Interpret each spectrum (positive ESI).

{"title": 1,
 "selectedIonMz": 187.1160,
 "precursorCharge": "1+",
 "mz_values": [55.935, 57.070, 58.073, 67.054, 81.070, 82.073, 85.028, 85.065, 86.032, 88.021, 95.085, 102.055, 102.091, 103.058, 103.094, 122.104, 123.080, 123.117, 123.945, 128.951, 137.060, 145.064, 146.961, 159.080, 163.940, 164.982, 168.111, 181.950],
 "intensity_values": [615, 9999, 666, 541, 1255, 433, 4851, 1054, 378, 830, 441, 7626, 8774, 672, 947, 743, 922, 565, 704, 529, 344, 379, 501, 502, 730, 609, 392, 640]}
The ion is C9H16NO3+. The selected precursor is its M+1 isotope peak. Confidence 0.93. Elutes at 0.6 min.

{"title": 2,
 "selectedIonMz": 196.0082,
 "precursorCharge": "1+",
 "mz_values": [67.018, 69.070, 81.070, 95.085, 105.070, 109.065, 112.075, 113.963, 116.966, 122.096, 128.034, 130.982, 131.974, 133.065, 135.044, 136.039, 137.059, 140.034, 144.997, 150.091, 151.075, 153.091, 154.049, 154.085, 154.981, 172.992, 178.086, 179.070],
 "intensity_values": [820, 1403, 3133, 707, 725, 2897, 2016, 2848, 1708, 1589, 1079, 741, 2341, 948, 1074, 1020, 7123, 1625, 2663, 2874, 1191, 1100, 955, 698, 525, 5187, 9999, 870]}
Small ions: 67.018 C4H3O+. No formula scored well. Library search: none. Elutes at 0.3 min.

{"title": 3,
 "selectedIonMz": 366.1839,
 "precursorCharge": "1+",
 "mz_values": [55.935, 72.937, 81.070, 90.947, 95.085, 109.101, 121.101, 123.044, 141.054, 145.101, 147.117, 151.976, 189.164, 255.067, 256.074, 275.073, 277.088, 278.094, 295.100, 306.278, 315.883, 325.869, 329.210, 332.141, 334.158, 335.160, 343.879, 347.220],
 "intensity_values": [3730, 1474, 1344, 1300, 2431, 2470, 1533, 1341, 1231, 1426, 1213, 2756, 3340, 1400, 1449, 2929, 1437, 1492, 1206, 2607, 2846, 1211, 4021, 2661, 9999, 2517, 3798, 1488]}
Neutral losses: CH4O to 334.158. Small ions: 147.117 C11H15+, 145.101 C11H13+, 123.044 C7H7O2+, 121.101 C9H13+, 109.101 C8H13+, 95.085 C7H11+, 81.070 C6H9+. No formula scored well. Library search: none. Elutes at 0.3 min.

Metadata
Mass spectrometer: Q Exactive
Sample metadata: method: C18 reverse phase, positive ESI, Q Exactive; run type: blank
Project: Chemical and Genetic Fungal Diversity
Accession: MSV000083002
